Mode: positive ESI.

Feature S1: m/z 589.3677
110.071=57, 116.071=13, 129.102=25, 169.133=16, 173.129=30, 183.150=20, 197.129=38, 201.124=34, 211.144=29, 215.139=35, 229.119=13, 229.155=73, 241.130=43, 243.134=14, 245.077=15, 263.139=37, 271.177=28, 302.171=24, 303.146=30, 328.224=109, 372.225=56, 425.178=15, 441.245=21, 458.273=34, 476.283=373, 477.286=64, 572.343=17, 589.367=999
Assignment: Ion C25H49N8O8+, likely [M+H]+ of C25H48N8O8; structure open. RT = 124 s.
Fragment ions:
- 589.367 C25H49N8O8+ precursor
- 476.283 C19H38N7O7+
- 458.273 C19H36N7O6+
- 441.245 C19H33N6O6+
- 372.225 C16H30N5O5+
- 328.224 C16H30N3O4+
- 303.146 C15H19N4O3+
- 302.171 C13H24N3O5+
- 271.177 C12H23N4O3+
- 263.139 C14H19N2O3+
- 245.077 C9H13N2O6+
- 241.130 C10H17N4O3+
- 229.155 C11H21N2O3+
- 215.139 C10H19N2O3+
- 211.144 C11H19N2O2+
- 201.124 C9H17N2O3+
- 197.129 C10H17N2O2+
- 183.150 C10H19N2O+
- 173.129 C8H17N2O2+
- 169.133 C9H17N2O+
- 110.071 C5H8N3+

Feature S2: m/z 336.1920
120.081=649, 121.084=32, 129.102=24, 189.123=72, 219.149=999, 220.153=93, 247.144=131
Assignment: Tentatively Phe-Val-Ala, CC(NC(=O)C(NC(=O)C(N)Cc1ccccc1)C(C)C)C(=O)O or a related isomer (C17H25N3O4, [M+H]+). RT = 105 s.
Fragment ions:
- 247.144 C14H19N2O2+ (C3H7NO2 lost)
- 219.149 C13H19N2O+
- 189.123 C8H17N2O3+
Candidates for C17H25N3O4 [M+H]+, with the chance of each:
- Phe-Val-Ala, CC(NC(=O)C(NC(=O)C(N)Cc1ccccc1)C(C)C)C(=O)O (0.35)
- other (0.65)

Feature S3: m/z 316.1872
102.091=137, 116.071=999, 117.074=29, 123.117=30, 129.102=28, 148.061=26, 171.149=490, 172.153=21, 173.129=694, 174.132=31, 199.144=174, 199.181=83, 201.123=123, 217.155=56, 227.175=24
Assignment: Tentatively Ile-Ser-Pro, CCC(C)C(N)C(=O)NC(CO)C(=O)N1CCCC1C(=O)O or a related isomer (C14H25N3O5, [M+H]+). Likely class: Carboxylic acids and derivatives. RT = 106 s.
Fragment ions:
- 217.155 C10H21N2O3+ (C4H5NO2 lost)
- 201.123 C9H17N2O3+
- 199.181 C11H23N2O+
- 199.144 C10H19N2O2+
- 173.129 C8H17N2O2+
- 171.149 C9H19N2O+
- 116.071 C5H10NO2+
- 102.091 C5H12NO+

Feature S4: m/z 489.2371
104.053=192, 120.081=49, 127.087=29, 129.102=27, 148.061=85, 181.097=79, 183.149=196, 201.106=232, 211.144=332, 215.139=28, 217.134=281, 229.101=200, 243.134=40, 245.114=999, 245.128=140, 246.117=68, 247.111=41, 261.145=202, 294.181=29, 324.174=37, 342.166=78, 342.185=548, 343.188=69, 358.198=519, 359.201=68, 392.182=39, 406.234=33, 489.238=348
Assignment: Ion formula probably C21H37N4O7S+. RT = 125 s.
Fragment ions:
- 489.238 C21H37N4O7S+ precursor
- 358.198 C16H28N3O6+
- 342.185 C16H28N3O3S+
- 342.166 C15H24N3O6+
- 261.145 C11H21N2O5+
- 245.128 C14H17N2O2+
- 245.114 C10H17N2O5+
- 243.134 C11H19N2O4+
- 217.134 C13H17N2O+
- 211.144 C11H19N2O2+
- 201.106 C9H17N2OS+
- 183.149 C10H19N2O+
- 181.097 C9H13N2O2+
- 148.061 C5H10NO4+
- 104.053 C4H10NS+

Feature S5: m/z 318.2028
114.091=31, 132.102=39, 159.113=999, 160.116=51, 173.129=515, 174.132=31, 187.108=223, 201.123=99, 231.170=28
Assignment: Ion C14H28N3O5+, likely [M+H]+ of C14H27N3O5; structure open. Likely class: Carboxylic acids and derivatives. RT = 117 s.
Fragment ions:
- 201.123 C9H17N2O3+
- 187.108 C8H15N2O3+
- 173.129 C8H17N2O2+
- 159.113 C7H15N2O2+
Candidates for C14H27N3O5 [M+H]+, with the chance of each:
- Ser-Val-Leu, CC(C)CC(NC(=O)C(NC(=O)C(N)CO)C(C)C)C(=O)O (0.25)
- Ser-Val-Ile, CCC(C)C(NC(=O)C(NC(=O)C(N)CO)C(C)C)C(=O)O (0.12)
- other (0.63)

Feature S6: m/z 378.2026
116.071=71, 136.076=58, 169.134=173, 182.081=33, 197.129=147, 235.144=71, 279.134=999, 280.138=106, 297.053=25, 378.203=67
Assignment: Tentatively Val-Pro-Tyr, CC(C)C(N)C(=O)N1CCCC1C(=O)NC(Cc1ccc(O)cc1)C(=O)O or a related isomer (C19H27N3O5, [M+H]+). Likely class: Carboxylic acids and derivatives. RT = 103 s.
Fragment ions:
- 378.203 C19H28N3O5+ precursor
- 279.134 C14H19N2O4+ (C5H9NO lost)
- 235.144 C13H19N2O2+
- 197.129 C10H17N2O2+
- 169.134 C9H17N2O+
- 136.076 C8H10NO+
- 116.071 C5H10NO2+
Candidates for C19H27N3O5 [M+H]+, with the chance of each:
- Val-Pro-Tyr, CC(C)C(N)C(=O)N1CCCC1C(=O)NC(Cc1ccc(O)cc1)C(=O)O (0.65)
- other (0.35)

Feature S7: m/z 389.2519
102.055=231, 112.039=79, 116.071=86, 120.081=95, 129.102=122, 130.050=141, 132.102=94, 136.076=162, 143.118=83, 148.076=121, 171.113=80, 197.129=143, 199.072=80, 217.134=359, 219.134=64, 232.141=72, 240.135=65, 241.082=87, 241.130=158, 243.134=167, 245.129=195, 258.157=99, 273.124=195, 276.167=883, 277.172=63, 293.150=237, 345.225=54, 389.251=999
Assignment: Ion formula probably C16H33N6O5+. RT = 119 s.
Fragment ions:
- 389.251 C16H33N6O5+ precursor
- 345.225 C14H29N6O4+ (C2H4O lost)
- 276.167 C10H22N5O4+
- 258.157 C10H20N5O3+
- 245.129 C14H17N2O2+
- 243.134 C11H19N2O4+
- 241.130 C10H17N4O3+
- 240.135 C11H18N3O3+
- 232.141 C8H18N5O3+
- 219.134 C9H19N2O4+
- 217.134 C13H17N2O+
- 199.072 C8H11N2O4+
- 197.129 C10H17N2O2+
- 171.113 C8H15N2O2+
- 148.076 C9H10NO+
- 143.118 C7H15N2O+
- 136.076 C8H10NO+
- 132.102 C6H14NO2+
- 130.050 C5H8NO3+
- 116.071 C5H10NO2+
- 112.039 C5H6NO2+
- 102.055 C4H8NO2+

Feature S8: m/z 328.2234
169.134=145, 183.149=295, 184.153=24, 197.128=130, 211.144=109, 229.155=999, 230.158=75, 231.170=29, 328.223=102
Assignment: Ion C16H30N3O4+, likely [M+H]+ of C16H29N3O4; structure open. Likely class: Carboxylic acids and derivatives. RT = 119 s.
Fragment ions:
- 328.223 C16H30N3O4+ precursor
- 229.155 C11H21N2O3+ (C5H9NO lost)
- 211.144 C11H19N2O2+
- 197.128 C10H17N2O2+
- 183.149 C10H19N2O+
- 169.134 C9H17N2O+
Candidates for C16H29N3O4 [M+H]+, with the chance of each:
- Diprotin B, CC(C)CC(NC(=O)C1CCCN1C(=O)C(N)C(C)C)C(=O)O (0.19)
- CCC(C)C(NC(=O)C1CCCN1C(=O)C(N)C(C)C)C(=O)O (0.09)
- other (0.72)

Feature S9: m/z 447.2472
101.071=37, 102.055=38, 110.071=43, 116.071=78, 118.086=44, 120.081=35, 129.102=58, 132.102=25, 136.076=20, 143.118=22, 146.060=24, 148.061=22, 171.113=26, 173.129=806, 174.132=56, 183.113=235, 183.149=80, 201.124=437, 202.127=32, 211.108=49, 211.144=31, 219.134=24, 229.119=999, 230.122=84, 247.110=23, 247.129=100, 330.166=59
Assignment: Low-mass fragments fit 173.129 C8H17N2O2+, 116.071 C5H10NO2+. No confident formula. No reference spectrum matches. RT = 108 s

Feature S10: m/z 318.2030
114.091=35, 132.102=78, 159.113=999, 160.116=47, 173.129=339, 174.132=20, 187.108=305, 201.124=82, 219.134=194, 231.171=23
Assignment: Ion C14H28N3O5+, likely [M+H]+ of C14H27N3O5; structure open. Likely class: Carboxylic acids and derivatives. RT = 123 s.
Fragment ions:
- 219.134 C9H19N2O4+ (C5H9NO lost)
- 201.124 C9H17N2O3+
- 187.108 C8H15N2O3+
- 173.129 C8H17N2O2+
- 159.113 C7H15N2O2+
- 132.102 C6H14NO2+
Candidates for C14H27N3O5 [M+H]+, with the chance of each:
- Ser-Val-Leu, CC(C)CC(NC(=O)C(NC(=O)C(N)CO)C(C)C)C(=O)O (0.25)
- Ser-Val-Ile, CCC(C)C(NC(=O)C(NC(=O)C(N)CO)C(C)C)C(=O)O (0.12)
- other (0.63)

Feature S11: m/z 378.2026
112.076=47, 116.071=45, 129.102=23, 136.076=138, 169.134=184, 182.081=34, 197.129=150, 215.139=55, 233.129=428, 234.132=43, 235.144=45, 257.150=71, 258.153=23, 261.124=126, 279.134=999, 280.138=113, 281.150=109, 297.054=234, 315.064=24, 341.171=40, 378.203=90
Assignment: Tentatively Pro-Tyr-Val, CC(C)C(NC(=O)C(Cc1ccc(O)cc1)NC(=O)C1CCCN1)C(=O)O or a related isomer (C19H27N3O5, [M+H]+). RT = 108 s.
Fragment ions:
- 378.203 C19H28N3O5+ precursor
- 281.150 C14H21N2O4+ (C5H7NO lost)
- 279.134 C14H19N2O4+ (C5H9NO lost)
- 261.124 C14H17N2O3+
- 257.150 C12H21N2O4+
- 235.144 C13H19N2O2+
- 233.129 C13H17N2O2+
- 215.139 C10H19N2O3+
- 197.129 C10H17N2O2+
- 169.134 C9H17N2O+
- 136.076 C8H10NO+
- 116.071 C5H10NO2+
- 112.076 C6H10NO+
Candidates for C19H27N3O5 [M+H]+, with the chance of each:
- Pro-Tyr-Val, CC(C)C(NC(=O)C(Cc1ccc(O)cc1)NC(=O)C1CCCN1)C(=O)O (0.33)
- other (0.67)

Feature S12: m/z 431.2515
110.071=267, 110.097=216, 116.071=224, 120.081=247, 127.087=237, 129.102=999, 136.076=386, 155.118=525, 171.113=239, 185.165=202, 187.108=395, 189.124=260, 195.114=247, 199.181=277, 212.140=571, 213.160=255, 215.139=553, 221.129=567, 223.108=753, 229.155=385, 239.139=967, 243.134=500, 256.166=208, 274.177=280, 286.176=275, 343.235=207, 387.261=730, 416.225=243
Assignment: Ion formula probably C19H35N4O7+. A better scan would help confirm this. RT = 105 s.
Fragment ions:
- 416.225 C18H32N4O7+•
- 387.261 C18H35N4O5+ (CO2 lost)
- 343.235 C16H31N4O4+ (C3H4O3 lost)
- 286.176 C13H24N3O4+
- 274.177 C12H24N3O4+
- 256.166 C12H22N3O3+
- 243.134 C11H19N2O4+
- 239.139 C12H19N2O3+
- 229.155 C11H21N2O3+
- 223.108 C11H15N2O3+
- 221.129 C12H17N2O2+
- 215.139 C10H19N2O3+
- 213.160 C11H21N2O2+
- 212.140 C10H18N3O2+
- 199.181 C11H23N2O+
- 195.114 C10H15N2O2+
- 189.124 C8H17N2O3+
- 187.108 C8H15N2O3+
- 185.165 C10H21N2O+
- 171.113 C8H15N2O2+
- 155.118 C8H15N2O+
- 136.076 C8H10NO+
- 127.087 C6H11N2O+
- 116.071 C5H10NO2+
- 110.097 C7H12N+
- 110.071 C5H8N3+

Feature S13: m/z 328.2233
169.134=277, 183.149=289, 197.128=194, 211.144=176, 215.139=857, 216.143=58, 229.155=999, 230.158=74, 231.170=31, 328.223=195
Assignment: Tentatively CCC(C)C(NC(=O)C1CCCN1C(=O)C(N)C(C)C)C(=O)O or a related isomer (C16H29N3O4, [M+H]+). RT = 125 s.
Fragment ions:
- 328.223 C16H30N3O4+ precursor
- 229.155 C11H21N2O3+ (C5H9NO lost)
- 215.139 C10H19N2O3+
- 211.144 C11H19N2O2+
- 197.128 C10H17N2O2+
- 183.149 C10H19N2O+
- 169.134 C9H17N2O+
Candidates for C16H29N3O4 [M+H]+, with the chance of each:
- Ile-Pro-Val, CCC(C)C(N)C(=O)N1CCCC1C(=O)NC(C(=O)O)C(C)C (0.28)
- Leu-Pro-Val, CC(C)CC(N)C(=O)N1CCCC1C(=O)NC(C(=O)O)C(C)C (0.14)
- Diprotin B, CC(C)CC(NC(=O)C1CCCN1C(=O)C(N)C(C)C)C(=O)O (0.08)
- CCC(C)C(NC(=O)C1CCCN1C(=O)C(N)C(C)C)C(=O)O (0.06)
- other (0.44)

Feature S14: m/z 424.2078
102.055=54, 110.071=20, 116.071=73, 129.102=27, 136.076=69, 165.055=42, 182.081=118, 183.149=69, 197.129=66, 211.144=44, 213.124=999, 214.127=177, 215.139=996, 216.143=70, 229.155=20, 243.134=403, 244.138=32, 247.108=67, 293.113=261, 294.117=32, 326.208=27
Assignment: Tentatively Ile-Tyr-Glu, CCC(C)C(N)C(=O)NC(Cc1ccc(O)cc1)C(=O)NC(CCC(=O)O)C(=O)O or a related isomer (C20H29N3O7, [M+H]+). RT = 122 s.
Fragment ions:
- 293.113 C14H17N2O5+
- 247.108 C13H15N2O3+
- 243.134 C11H19N2O4+
- 215.139 C10H19N2O3+
- 213.124 C10H17N2O3+
- 211.144 C11H19N2O2+
- 197.129 C10H17N2O2+
- 183.149 C10H19N2O+
- 182.081 C9H12NO3+
- 165.055 C9H9O3+
- 136.076 C8H10NO+
- 116.071 C5H10NO2+
- 102.055 C4H8NO2+

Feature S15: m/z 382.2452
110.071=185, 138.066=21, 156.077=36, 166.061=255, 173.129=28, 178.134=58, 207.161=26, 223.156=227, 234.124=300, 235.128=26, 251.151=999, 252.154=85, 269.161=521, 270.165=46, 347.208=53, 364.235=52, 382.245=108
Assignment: Tentatively CCC(C)C(N)C(=O)NC(Cc1cnc[nH]1)C(=O)NC(CC(C)C)C(=O)O or a related isomer (C18H31N5O4, [M+H]+). Likely class: Polypeptides. RT = 123 s.
Fragment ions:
- 382.245 C18H32N5O4+ precursor
- 364.235 C18H30N5O3+ (H2O lost)
- 347.208 C18H27N4O3+ (H2O + NH3 lost)
- 269.161 C12H21N4O3+
- 251.151 C12H19N4O2+
- 234.124 C12H16N3O2+
- 223.156 C11H19N4O+
- 178.134 C10H16N3+
- 166.061 C7H8N3O2+
- 110.071 C5H8N3+

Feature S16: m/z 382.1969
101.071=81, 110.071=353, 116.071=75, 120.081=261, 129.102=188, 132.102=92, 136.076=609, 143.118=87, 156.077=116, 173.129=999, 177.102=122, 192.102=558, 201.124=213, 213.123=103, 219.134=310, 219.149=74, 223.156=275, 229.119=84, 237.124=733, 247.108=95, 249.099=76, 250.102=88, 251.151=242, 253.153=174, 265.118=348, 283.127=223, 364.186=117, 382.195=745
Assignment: Ion formula probably C16H29N3NaO6+. RT = 106 s.
Fragment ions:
- 382.195 C16H29N3NaO6+ precursor
- 283.127 C11H20N2NaO5+ (C5H9NO lost)
- 265.118 C13H17N2O4+
- 253.153 C11H22N2NaO3+
- 250.102 C6H17N3NaO6+
- 247.108 C13H15N2O3+
- 237.124 C12H17N2O3+
- 229.119 C10H17N2O4+
- 219.149 C13H19N2O+
- 219.134 C9H19N2O4+
- 213.123 C10H17N2O3+
- 201.124 C9H17N2O3+
- 192.102 C11H14NO2+
- 177.102 C10H13N2O+
- 173.129 C8H17N2O2+
- 156.077 C6H10N3O2+
- 143.118 C7H15N2O+
- 136.076 C8H10NO+
- 132.102 C6H14NO2+
- 116.071 C5H10NO2+
- 110.071 C5H8N3+
- 101.071 C4H9N2O+

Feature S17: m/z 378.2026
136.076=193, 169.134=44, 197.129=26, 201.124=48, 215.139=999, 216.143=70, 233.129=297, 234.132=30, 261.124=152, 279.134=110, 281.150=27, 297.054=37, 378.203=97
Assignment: Likely Tyr-Pro-Val, CC(C)C(NC(=O)C1CCCN1C(=O)C(N)Cc1ccc(O)cc1)C(=O)O or a close isomer (C19H27N3O5, [M+H]+). Likely class: Carboxylic acids and derivatives. RT = 114 s.
Fragment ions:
- 378.203 C19H28N3O5+ precursor
- 279.134 C14H19N2O4+ (C5H9NO lost)
- 261.124 C14H17N2O3+
- 233.129 C13H17N2O2+
- 215.139 C10H19N2O3+
- 201.124 C9H17N2O3+
- 169.134 C9H17N2O+
- 136.076 C8H10NO+
Candidates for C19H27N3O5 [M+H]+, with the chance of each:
- Tyr-Pro-Val, CC(C)C(NC(=O)C1CCCN1C(=O)C(N)Cc1ccc(O)cc1)C(=O)O (0.73)
- other (0.27)

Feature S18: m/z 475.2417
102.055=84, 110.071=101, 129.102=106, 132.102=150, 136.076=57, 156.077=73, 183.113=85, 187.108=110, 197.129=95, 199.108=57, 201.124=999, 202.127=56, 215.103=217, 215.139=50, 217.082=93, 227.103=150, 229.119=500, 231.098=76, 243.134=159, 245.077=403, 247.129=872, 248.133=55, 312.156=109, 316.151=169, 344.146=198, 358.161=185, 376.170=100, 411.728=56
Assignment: Ion C20H35N4O9+, likely [M+H]+ of C20H34N4O9; structure open. A better scan would help confirm this. RT = 112 s.
Fragment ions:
- 358.161 C15H24N3O7+
- 344.146 C14H22N3O7+
- 316.151 C13H22N3O6+
- 312.156 C14H22N3O5+
- 247.129 C10H19N2O5+
- 245.077 C9H13N2O6+
- 243.134 C11H19N2O4+
- 231.098 C9H15N2O5+
- 229.119 C10H17N2O4+
- 227.103 C10H15N2O4+
- 217.082 C8H13N2O5+
- 215.139 C10H19N2O3+
- 215.103 C9H15N2O4+
- 201.124 C9H17N2O3+
- 199.108 C9H15N2O3+
- 197.129 C10H17N2O2+
- 187.108 C8H15N2O3+
- 183.113 C9H15N2O2+
- 156.077 C6H10N3O2+
- 136.076 C8H10NO+
- 132.102 C6H14NO2+
- 110.071 C5H8N3+
- 102.055 C4H8NO2+

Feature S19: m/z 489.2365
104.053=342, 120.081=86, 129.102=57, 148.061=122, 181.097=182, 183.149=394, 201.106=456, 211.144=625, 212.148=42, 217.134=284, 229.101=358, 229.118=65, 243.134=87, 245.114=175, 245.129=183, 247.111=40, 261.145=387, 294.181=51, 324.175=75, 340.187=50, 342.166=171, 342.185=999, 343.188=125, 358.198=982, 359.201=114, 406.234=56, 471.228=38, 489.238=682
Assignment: Ion formula probably C21H37N4O7S+. RT = 119 s.
Fragment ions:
- 489.238 C21H37N4O7S+ precursor
- 406.234 C21H32N3O5+ (H5NO2S lost)
- 358.198 C16H28N3O6+
- 342.185 C16H28N3O3S+
- 342.166 C15H24N3O6+
- 340.187 C16H26N3O5+
- 324.175 C16H26N3O2S+
- 294.181 C15H24N3O3+
- 261.145 C11H21N2O5+
- 245.129 C14H17N2O2+
- 245.114 C10H17N2O5+
- 243.134 C11H19N2O4+
- 229.118 C10H17N2O4+
- 217.134 C13H17N2O+
- 211.144 C11H19N2O2+
- 201.106 C9H17N2OS+
- 183.149 C10H19N2O+
- 181.097 C9H13N2O2+
- 148.061 C5H10NO4+
- 104.053 C4H10NS+

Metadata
Species: Mitsuaria sp. PDC51
MS platform: Q Exactive
Strain: Mitsuaria sp. PDC51
Material: culture supernatant
Medium: R2A
Extract: methanol-water (1:1)
Method: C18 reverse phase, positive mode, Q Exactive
Data set: Populus trees 153 microbial isolates
Keywords: Populus tree, Plant-microbiome
